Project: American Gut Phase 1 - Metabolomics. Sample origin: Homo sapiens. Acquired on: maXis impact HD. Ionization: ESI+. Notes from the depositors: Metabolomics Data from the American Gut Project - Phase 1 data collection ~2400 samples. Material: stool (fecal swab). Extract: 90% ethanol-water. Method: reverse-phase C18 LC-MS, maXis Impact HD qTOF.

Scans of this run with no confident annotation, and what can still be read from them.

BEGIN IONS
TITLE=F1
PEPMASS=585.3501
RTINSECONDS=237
585.348 18 precursor
567.336 42
303.177 14 C22H23O+
259.151 16
232.132 12
216.130 22
215.128 100 C11H19O4+
188.103 18
177.113 37 C8H17O4+
166.091 11
134.091 22
133.087 37 C6H13O3+
102.068 15
89.061 12 C4H9O2+
END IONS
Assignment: Best ion formula, uncertain: C27H53O13+. A better scan would help confirm this.
Chance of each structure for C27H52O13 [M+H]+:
- C#CCOCCOCCOCCOCCOCCOCCOCCOCCOCCOCCOCCOCCO: 0.31
- something else: 0.69

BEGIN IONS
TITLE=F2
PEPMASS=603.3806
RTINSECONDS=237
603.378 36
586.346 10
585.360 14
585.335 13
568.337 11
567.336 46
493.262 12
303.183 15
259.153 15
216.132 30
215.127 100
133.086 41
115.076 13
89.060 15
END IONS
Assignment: Small ions: 133.086 C6H13O3+, 115.076 C6H11O2+, 89.060 C4H9O2+. Often a marker: 133.086 (polyethylene glycol unit), 89.060 (polyethylene glycol unit); isomers are possible.

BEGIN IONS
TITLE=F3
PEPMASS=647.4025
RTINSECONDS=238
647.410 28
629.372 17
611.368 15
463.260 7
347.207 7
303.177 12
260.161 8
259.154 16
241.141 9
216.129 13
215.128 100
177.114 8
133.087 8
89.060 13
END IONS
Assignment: Small ions: 133.087 C6H13O3+, 89.060 C4H9O2+.

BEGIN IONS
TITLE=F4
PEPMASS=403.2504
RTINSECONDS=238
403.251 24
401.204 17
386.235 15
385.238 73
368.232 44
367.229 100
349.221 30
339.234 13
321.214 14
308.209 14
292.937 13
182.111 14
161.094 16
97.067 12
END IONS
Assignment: Ion formula C24H35O5+; adduct and structure open. A better scan would help confirm this.

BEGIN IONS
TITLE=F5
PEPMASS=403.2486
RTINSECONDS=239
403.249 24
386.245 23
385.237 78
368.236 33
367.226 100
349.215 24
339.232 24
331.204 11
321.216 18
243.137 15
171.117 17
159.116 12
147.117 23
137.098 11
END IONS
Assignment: Ion C24H35O5+, likely [M+H]+ of C24H34O5; structure open.

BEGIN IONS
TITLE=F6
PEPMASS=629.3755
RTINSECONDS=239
629.379 35 precursor
626.240 15
612.366 20
611.366 45 C29H55O13+ (H2O lost)
412.275 14
400.180 14
303.176 25 C22H23O+
291.165 29
259.150 27 C20H19+
216.131 24
215.128 100 C11H19O4+
210.112 18
133.084 20
89.061 19 C4H9O2+
END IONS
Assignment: Best ion formula, uncertain: C29H57O14+. A better scan would help confirm this.
Chance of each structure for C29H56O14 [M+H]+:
- C#CCOCCOCCOCCOCCOCCOCCOCCOCCOCCOCCOCCOCCOCCO: 0.24
- something else: 0.76

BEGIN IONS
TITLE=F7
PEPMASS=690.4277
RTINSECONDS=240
690.427 100 precursor
687.399 6
674.392 9
673.395 22
655.381 7
373.227 6
347.211 6
342.157 6 C16H24NO7+
303.177 10
259.151 12
241.145 8 C13H21O4+
216.132 8
215.129 87 C11H19O4+
133.084 9
END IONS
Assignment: Ion C31H64NO15+, likely [M+NH4]+ of C31H60O15; structure open. A better scan would help confirm this.
Chance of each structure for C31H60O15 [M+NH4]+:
- O=C(O)CCCCCCCC(=O)OCCOCCOCCOCCOCCOCCOCCOCCOCCOCCOCCO (in silico): 0.16
- something else: 0.84

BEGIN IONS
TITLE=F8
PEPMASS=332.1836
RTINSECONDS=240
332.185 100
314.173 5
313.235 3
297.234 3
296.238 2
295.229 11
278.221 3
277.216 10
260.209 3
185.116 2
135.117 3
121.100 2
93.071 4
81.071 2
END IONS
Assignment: Best ion formula, uncertain: C17H27NNaO4+.

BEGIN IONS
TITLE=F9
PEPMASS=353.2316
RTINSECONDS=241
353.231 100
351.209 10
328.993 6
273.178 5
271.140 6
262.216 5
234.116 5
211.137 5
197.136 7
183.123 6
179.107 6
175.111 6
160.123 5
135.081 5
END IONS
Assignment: Best ion formula, uncertain: C18H34NaO5+. Another ion of the same compound would help confirm this.

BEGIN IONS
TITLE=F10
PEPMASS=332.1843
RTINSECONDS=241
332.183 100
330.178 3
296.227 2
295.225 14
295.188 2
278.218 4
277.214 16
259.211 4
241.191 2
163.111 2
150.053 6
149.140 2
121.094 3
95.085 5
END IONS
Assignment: Ion formula C17H27NNaO4+; adduct and structure open. Another ion of the same compound would help confirm this.

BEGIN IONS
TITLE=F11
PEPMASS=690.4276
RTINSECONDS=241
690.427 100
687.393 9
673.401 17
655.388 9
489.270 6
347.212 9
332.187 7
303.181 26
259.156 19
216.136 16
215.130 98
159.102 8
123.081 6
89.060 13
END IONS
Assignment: Best ion formula, uncertain: C31H64NO15+. Another ion of the same compound would help confirm this.

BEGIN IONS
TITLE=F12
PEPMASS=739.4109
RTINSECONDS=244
739.413 63 precursor
429.273 5 C19H41O10+
371.248 3
334.197 3
333.187 13
332.185 100
314.176 8
261.080 3
215.125 3
END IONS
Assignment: Ion C33H64NaO16+, likely [M+Na]+ of C33H64O16; structure open. Another ion of the same compound would help confirm this.

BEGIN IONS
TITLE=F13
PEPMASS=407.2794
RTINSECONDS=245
391.280 6
390.272 19
389.270 100 C24H37O4+ (H2O lost)
372.258 13
371.256 39
354.252 5
353.249 30 C24H33O2+ (3 H2O lost)
343.261 6
335.237 15 C24H31O+ (H8O4 lost)
243.139 7
183.119 7
149.097 5 C10H13O+
147.117 9 C11H15+
145.099 6
END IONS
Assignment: Ion C24H39O5+, likely [M+H]+ of C24H38O5; structure open. A better scan would help confirm this.
Chance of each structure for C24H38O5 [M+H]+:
- 3-alpha-7-beta-12-keto, CC(CCC(=O)O)C1CCC2C3C(O)CC4CC(O)CCC4(C)C3CC(=O)C12C: 0.09
- 3alpha,12beta-Dihydroxy-11-oxo-5beta-cholan-24-oic Acid, CC(CCC(=O)O)C1CCC2C3CCC4CC(O)CCC4(C)C3C(=O)C(O)C12C: 0.07
- 3alpha,9alpha-Dihydroxy-11-oxo-5beta-cholan-24-oic Acid, CC(CCC(=O)O)C1CCC2C3CCC4CC(O)CCC4(C)C3(O)C(=O)CC12C: 0.06
- CC(CCC(=O)O)C1CCC2C3CCC4CC(O)CCC4(C)C3C(O)C(=O)C12C: 0.04
- 7-Ketodeoxycholic acid, CC(CCC(=O)O)C1CCC2C3C(=O)CC4CC(O)CCC4(C)C3CC(O)C12C: 0.03
- something else: 0.71

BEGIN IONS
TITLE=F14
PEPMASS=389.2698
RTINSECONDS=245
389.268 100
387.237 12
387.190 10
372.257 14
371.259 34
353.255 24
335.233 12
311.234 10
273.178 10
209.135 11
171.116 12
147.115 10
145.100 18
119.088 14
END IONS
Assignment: Ion formula C24H37O4+; adduct and structure open.

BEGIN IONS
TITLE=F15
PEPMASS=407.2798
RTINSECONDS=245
390.272 30
389.269 100 C24H37O4+ (H2O lost)
372.258 11
371.259 49 C24H35O3+ (2 H2O lost)
369.244 4
354.251 7
353.247 27 C24H33O2+ (3 H2O lost)
343.267 4
335.239 15 C24H31O+ (H8O4 lost)
325.258 6
311.240 4
213.165 4 C16H21+
209.135 4
187.148 5 C14H19+
END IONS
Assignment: [M+H]+ of C24H38O5; best candidate, uncertain: 3-alpha-7-beta-12-keto, CC(CCC(=O)O)C1CCC2C3C(O)CC4CC(O)CCC4(C)C3CC(=O)C12C. Class: Steroids and steroid derivatives.
Chance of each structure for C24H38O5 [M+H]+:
- 3-alpha-7-beta-12-keto, CC(CCC(=O)O)C1CCC2C3C(O)CC4CC(O)CCC4(C)C3CC(=O)C12C: 0.54
- 3alpha,12beta-Dihydroxy-11-oxo-5beta-cholan-24-oic Acid, CC(CCC(=O)O)C1CCC2C3CCC4CC(O)CCC4(C)C3C(=O)C(O)C12C: 0.05
- CC(CCC(=O)O)C1CC(=O)C2C3CCC4CC(O)CCC4(C)C3CC(O)C12C: 0.04
- something else: 0.37

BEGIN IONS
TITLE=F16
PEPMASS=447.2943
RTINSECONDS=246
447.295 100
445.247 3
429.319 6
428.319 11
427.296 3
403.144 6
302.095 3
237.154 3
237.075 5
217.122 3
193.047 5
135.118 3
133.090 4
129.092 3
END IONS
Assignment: Best ion formula, uncertain: C21H44NaO8+. Another ion of the same compound would help confirm this.

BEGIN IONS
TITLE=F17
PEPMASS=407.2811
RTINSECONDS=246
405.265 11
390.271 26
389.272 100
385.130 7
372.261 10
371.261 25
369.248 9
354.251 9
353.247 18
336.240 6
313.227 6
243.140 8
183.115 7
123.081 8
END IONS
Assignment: Ion C24H39O5+, likely [M+H]+ of C24H38O5; structure open.

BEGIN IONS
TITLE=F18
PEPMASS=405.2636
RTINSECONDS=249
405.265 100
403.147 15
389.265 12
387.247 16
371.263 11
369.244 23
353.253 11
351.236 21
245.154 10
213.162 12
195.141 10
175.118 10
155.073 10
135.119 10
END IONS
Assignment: Best ion formula, uncertain: C24H37O5+.

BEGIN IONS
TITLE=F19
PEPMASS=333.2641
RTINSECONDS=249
331.233 19
297.240 35
279.233 100 C18H31O2+ (3 H2O lost)
261.222 21 C18H29O+ (H8O4 lost)
219.209 14
175.148 11 C13H19+
159.116 12
147.119 13
137.133 16 C10H17+
135.117 11 C10H15+
131.088 17
111.117 12 C8H15+
109.102 25 C8H13+
95.086 16 C7H11+
END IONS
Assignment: Ion C18H37O5+, likely [M+H]+ of C18H36O5; structure open.
Chance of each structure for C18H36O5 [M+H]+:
- Isophloionolic acid, O=C(O)CCCCCCCC(O)C(O)CCCCCCCCO: 0.10
- 9,10,12-trihydroxyoctadecanoic acid, CCCCCCC(O)CC(O)C(O)CCCCCCCC(=O)O: 0.08
- 9,10,13-trihydroxystearic acid, CCCCCC(O)CCC(O)C(O)CCCCCCCC(=O)O: 0.06
- something else: 0.76

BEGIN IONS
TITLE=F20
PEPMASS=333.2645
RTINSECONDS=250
331.229 7
314.199 5
298.250 5
297.241 30
280.237 26
279.233 100 C18H31O2+ (3 H2O lost)
261.221 8 C18H29O+ (H8O4 lost)
195.142 6
163.149 5 C12H19+
135.117 9 C10H15+
123.117 6 C9H15+
109.104 10
95.086 22 C7H11+
81.069 7
END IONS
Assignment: Ion C18H37O5+, likely [M+H]+ of C18H36O5; structure open. A better scan would help confirm this.

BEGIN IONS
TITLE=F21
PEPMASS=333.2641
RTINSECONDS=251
298.244 8
297.245 41 C18H33O3+ (2 H2O lost)
280.236 10
279.232 100 C18H31O2+ (3 H2O lost)
261.229 10
243.217 7
153.131 10
147.117 6 C11H15+
131.086 7 C10H11+
109.104 9
95.085 12
83.089 7
82.077 6
81.070 6 C6H9+
END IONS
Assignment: Ion formula C18H37O5+; adduct and structure open. A better scan would help confirm this.
Chance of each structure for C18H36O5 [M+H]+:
- Isophloionolic acid, O=C(O)CCCCCCCC(O)C(O)CCCCCCCCO: 0.13
- 9,10,12-trihydroxyoctadecanoic acid, CCCCCCC(O)CC(O)C(O)CCCCCCCC(=O)O: 0.04
- something else: 0.83

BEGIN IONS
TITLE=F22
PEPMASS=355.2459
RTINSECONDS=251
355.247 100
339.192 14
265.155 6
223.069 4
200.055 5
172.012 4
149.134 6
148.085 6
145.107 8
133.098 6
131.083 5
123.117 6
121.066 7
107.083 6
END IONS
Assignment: Ion formula C18H36NaO5+; adduct and structure open. Another ion of the same compound would help confirm this.

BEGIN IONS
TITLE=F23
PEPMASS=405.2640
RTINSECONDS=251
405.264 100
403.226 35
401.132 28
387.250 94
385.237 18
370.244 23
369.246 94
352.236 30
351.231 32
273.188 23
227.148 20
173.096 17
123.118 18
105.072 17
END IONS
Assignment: Ion formula C24H37O5+; adduct and structure open.

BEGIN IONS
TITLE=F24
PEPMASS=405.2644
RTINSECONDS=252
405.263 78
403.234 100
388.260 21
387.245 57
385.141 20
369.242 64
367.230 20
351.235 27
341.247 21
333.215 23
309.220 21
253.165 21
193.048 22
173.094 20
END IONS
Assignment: No annotation.

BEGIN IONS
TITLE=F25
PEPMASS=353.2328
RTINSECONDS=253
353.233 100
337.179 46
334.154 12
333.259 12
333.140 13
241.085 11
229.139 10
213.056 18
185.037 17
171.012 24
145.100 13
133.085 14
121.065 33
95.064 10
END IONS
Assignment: Best ion formula, uncertain: C20H33O5+. A better scan would help confirm this.

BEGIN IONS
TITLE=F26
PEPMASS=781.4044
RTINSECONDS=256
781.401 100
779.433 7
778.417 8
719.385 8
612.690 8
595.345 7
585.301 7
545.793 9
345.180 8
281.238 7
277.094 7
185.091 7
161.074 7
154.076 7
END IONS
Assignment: Best ion formula, uncertain: C40H54N8NaO7+. Another ion of the same compound would help confirm this.

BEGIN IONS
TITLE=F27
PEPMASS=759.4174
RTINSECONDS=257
759.419 100 precursor
757.428 6
731.424 10 C39H55N8O6+ (CO lost)
660.353 6 C35H46N7O6+ (C5H9NO lost)
513.298 6
474.272 8 C24H36N5O5+
258.123 7 C12H14N6O+•
256.165 8 C10H20N6O2+•
247.145 10 C14H19N2O2+
219.149 11 C13H19N2O+
211.148 6 C16H19+
196.076 6
159.092 6 C10H11N2+
157.099 18 C7H13N2O2+
END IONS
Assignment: Best ion formula, uncertain: C40H55N8O7+. A better scan would help confirm this.
Chance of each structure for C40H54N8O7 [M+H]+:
- Unguisin A, CC1NC(=O)CCCNC(=O)C(Cc2c[nH]c3ccccc23)NC(=O)C(C)NC(=O)C(C(C)C)NC(=O)C(Cc2ccccc2)NC(=O)C(C(C)C)NC1=O: 0.24
- CC(C)CC1NC(=O)CNC(=O)C(Cc2ccccc2)NC(=O)C(Cc2c[nH]c3ccccc23)NC(=O)C(CCCC(N)=O)NC(=O)C(CC(C)C)NC1=O: 0.03
- something else: 0.73

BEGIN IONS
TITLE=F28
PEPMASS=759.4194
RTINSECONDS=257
759.419 100 precursor
731.422 5
660.349 5
504.277 6
414.213 8
357.208 6
346.214 5 C19H28N3O3+
318.181 7
256.167 5 C12H22N3O3+
247.147 5
212.107 6 C12H12N4+•
199.133 8 C11H19O3+
170.060 5 C11H8NO+
157.099 11
END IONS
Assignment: Ion C40H55N8O7+, likely [M+H]+ of C40H54N8O7; structure open.
Chance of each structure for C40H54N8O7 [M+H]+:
- Unguisin A, CC1NC(=O)CCCNC(=O)C(Cc2c[nH]c3ccccc23)NC(=O)C(C)NC(=O)C(C(C)C)NC(=O)C(Cc2ccccc2)NC(=O)C(C(C)C)NC1=O: 0.38
- CC(C)CC1NC(=O)CNC(=O)C(Cc2ccccc2)NC(=O)C(Cc2c[nH]c3ccccc23)NC(=O)C(CCCC(N)=O)NC(=O)C(CC(C)C)NC1=O: 0.05
- CC1NC(=O)CCCNC(=O)C(C(C)C)NC(=O)C(Cc2ccccc2)NC(=O)C(C(C)C)NC(=O)C(C)NC(=O)C(Cc2c[nH]c3ccccc23)NC1=O: 0.04
- something else: 0.53

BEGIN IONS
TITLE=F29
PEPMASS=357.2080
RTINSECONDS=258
357.205 17 precursor
339.193 24
321.188 18
293.193 9
265.157 18
207.137 12
173.098 38
171.083 14
159.118 12 C12H15+
159.081 10 C11H11O+
147.081 24 C10H11O+
145.103 19
121.065 100 C8H9O+
119.086 12 C9H11+
END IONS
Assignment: Best ion formula, uncertain: C22H29O4+. Class: Steroids and steroid derivatives.
